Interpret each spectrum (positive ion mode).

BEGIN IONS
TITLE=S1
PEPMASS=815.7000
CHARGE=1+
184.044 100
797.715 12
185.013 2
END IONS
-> Likely the lipid SM 42:1;O2 (C47H96N2O6P, [M]+). Observed at 23.4 min.

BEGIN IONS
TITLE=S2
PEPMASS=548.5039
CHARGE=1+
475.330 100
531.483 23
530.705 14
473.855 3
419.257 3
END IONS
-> Best ion formula, uncertain: C35H66NO3+. This scan alone may not settle the call. Some main peaks are unassigned, so the spectrum may be mixed. Observed at 23.4 min.

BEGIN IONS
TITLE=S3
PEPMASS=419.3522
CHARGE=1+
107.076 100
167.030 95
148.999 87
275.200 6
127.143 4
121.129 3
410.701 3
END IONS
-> C27H47O3+; most likely C27H46O3 as [M+H]+. No structure assigned. Some main peaks are unassigned, so the spectrum may be mixed. Observed at 23.2 min.

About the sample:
Species: Homo sapiens
Mass spectrometer: LTQ Velos ETD
Sample metadata: method: LC-MS/MS lipidomics, positive mode; clinical group: reference population, no known metabolic disease; material: cerebrospinal fluid
Study: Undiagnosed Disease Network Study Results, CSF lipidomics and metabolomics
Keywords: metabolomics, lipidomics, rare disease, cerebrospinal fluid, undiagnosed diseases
